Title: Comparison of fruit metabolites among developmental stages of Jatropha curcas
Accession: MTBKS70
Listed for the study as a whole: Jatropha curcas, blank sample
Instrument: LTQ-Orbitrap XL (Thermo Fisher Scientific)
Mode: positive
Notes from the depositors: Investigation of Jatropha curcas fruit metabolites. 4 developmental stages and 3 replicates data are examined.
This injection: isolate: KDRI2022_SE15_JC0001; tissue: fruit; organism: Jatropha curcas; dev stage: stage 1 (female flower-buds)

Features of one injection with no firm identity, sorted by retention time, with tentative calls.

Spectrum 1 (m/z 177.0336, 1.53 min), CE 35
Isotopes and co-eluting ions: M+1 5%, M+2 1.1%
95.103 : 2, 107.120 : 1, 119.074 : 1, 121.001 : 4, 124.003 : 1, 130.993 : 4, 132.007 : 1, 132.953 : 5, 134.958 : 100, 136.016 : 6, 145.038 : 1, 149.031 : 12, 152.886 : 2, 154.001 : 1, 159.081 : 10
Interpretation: Likely inorganic or metal-containing ion. Estimated probability 0.80.

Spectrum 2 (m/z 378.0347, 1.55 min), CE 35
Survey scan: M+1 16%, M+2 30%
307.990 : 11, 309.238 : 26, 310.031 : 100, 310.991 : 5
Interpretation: Likely inorganic or metal-containing ion. A better scan would help confirm this. Estimated probability 0.78.

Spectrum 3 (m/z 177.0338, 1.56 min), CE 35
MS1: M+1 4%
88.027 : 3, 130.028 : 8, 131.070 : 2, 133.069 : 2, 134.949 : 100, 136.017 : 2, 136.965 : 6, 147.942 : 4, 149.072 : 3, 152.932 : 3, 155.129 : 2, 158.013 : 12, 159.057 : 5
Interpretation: Likely inorganic or metal-containing ion. Estimated probability 0.80.

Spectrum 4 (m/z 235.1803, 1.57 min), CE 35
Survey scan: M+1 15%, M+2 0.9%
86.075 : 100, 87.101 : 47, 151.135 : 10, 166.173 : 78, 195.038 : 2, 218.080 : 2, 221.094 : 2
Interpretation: Ion formula probably C14H23N2O+. A better scan would help confirm this. Some main peaks are unassigned, so the spectrum may be mixed.

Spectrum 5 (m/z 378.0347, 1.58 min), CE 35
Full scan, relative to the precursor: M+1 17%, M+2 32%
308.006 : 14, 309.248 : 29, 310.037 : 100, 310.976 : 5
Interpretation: Likely inorganic or metal-containing ion. A better scan would help confirm this. Estimated probability 0.78.

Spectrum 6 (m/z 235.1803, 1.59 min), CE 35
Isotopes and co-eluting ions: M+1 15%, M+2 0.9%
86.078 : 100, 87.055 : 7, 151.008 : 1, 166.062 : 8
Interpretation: Ion formula probably C14H23N2O+. Some main peaks are unassigned, so the spectrum may be mixed.

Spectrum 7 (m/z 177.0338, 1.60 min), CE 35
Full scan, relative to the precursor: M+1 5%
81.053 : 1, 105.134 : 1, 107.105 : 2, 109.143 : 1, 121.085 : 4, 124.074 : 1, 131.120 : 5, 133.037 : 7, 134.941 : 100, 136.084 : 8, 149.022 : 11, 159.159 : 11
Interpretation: Likely inorganic or metal-containing ion. Estimated probability 0.80.

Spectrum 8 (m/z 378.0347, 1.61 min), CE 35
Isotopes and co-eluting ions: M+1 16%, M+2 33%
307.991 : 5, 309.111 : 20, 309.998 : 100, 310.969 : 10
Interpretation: Likely inorganic or metal-containing ion. A better scan would help confirm this. Estimated probability 0.78.

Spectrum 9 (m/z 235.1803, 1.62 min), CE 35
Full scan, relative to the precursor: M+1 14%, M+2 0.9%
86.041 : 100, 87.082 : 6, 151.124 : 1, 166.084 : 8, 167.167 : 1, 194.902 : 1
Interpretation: Ion formula probably C14H23N2O+. A better scan would help confirm this. Some main peaks are unassigned, so the spectrum may be mixed.

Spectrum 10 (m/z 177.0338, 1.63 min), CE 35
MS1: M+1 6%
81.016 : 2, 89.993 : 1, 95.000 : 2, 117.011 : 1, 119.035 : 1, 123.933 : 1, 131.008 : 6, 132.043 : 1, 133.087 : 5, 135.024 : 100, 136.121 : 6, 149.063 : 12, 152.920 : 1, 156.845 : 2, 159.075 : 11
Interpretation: Likely inorganic or metal-containing ion. A better scan would help confirm this. Estimated probability 0.78.

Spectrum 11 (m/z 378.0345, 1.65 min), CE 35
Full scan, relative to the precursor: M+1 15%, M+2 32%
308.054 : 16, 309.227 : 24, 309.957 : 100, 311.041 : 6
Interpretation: Likely inorganic or metal-containing ion. A better scan would help confirm this. Estimated probability 0.78.

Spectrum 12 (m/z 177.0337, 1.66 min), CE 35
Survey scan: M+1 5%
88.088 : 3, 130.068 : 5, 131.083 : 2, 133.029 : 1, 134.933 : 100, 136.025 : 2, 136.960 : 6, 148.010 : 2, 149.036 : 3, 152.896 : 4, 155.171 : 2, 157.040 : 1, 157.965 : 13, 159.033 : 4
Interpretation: Likely inorganic or metal-containing ion. A better scan would help confirm this. Estimated probability 0.78.

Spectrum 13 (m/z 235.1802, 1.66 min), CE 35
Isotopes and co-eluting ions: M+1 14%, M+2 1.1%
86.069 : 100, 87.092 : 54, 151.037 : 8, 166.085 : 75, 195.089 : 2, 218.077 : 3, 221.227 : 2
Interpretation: Ion formula probably C14H23N2O+. A better scan would help confirm this. Some main peaks are unassigned, so the spectrum may be mixed.

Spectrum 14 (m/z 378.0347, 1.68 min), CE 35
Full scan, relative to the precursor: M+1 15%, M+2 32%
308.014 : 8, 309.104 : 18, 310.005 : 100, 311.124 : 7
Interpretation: Likely inorganic or metal-containing ion. A better scan would help confirm this. Estimated probability 0.78.

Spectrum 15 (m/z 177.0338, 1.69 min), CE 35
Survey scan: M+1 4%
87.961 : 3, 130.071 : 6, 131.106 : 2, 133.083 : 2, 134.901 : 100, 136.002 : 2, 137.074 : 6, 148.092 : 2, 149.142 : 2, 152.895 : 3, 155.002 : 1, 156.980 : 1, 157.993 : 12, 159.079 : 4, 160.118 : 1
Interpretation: Likely inorganic or metal-containing ion. A better scan would help confirm this. Estimated probability 0.78.

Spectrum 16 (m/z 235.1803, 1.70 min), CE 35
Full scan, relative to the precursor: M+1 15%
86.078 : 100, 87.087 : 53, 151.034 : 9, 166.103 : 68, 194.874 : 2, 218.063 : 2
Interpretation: Ion formula probably C14H23N2O+. A better scan would help confirm this. Some main peaks are unassigned, so the spectrum may be mixed.

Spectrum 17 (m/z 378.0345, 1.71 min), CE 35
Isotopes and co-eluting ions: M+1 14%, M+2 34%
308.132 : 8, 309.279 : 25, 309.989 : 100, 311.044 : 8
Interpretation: Likely inorganic or metal-containing ion. A better scan would help confirm this. Estimated probability 0.78.

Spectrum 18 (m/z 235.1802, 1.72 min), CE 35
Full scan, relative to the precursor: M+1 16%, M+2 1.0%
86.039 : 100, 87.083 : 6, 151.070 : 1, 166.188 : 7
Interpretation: Ion formula probably C14H23N2O+. A better scan would help confirm this. Some main peaks are unassigned, so the spectrum may be mixed.

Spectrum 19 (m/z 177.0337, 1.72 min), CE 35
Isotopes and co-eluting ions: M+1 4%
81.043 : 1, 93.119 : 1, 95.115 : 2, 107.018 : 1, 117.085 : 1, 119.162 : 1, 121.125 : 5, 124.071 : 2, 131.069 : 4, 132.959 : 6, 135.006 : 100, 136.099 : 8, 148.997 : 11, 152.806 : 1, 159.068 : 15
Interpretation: Likely inorganic or metal-containing ion. A better scan would help confirm this. Estimated probability 0.78.

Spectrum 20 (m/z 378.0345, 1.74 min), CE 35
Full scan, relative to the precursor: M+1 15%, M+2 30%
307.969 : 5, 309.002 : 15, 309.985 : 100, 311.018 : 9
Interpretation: Likely inorganic or metal-containing ion. A better scan would help confirm this. Estimated probability 0.78.

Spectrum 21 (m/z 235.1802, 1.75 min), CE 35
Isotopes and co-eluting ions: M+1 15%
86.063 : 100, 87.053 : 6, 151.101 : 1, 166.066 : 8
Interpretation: Ion formula probably C14H23N2O+. A better scan would help confirm this. Some main peaks are unassigned, so the spectrum may be mixed.

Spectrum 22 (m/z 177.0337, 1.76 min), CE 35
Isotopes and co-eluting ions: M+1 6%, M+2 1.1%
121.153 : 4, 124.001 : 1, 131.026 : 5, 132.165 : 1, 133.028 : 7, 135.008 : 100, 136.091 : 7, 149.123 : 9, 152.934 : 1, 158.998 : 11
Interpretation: Likely inorganic or metal-containing ion. A better scan would help confirm this. Estimated probability 0.78.
